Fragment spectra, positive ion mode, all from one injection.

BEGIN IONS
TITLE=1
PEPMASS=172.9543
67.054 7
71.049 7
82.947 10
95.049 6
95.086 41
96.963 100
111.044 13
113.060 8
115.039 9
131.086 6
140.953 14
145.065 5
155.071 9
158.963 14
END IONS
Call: No annotation. RT 1017 s.

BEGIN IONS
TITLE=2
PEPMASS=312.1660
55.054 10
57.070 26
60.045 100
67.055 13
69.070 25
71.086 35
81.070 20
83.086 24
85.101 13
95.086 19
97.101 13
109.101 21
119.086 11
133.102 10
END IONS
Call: Tentative composition C12H26NO8+. The call may need more than this one scan. Estimated probability 0.81. RT 964 s.
Peaks: 133.102 C10H13+; 119.086 C9H11+; 109.101 C8H13+; 97.101 C7H13+; 95.086 C7H11+; 85.101 C6H13+; 83.086 C6H11+; 81.070 C6H9+; 71.086 C5H11+; 69.070 C5H9+; 67.055 C5H7+; 57.070 C4H9+; 55.054 C4H7+

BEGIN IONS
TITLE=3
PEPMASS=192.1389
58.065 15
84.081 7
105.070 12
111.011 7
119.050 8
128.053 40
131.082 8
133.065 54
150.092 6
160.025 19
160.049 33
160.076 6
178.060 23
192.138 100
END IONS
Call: Composition C12H18NO+; not identified further. RT 942 s.

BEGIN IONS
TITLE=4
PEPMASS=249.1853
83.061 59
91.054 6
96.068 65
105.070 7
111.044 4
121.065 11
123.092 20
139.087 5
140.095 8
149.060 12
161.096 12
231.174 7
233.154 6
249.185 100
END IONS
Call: Composition C16H25O2+; not identified further. This scan alone may not settle the call. RT 1000 s.

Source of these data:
Instrument: Q Exactive
Preparation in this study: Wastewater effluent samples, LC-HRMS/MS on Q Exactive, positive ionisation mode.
Method: positive mode LC-MS/MS Q Exactive
Material: wastewater effluent
Project: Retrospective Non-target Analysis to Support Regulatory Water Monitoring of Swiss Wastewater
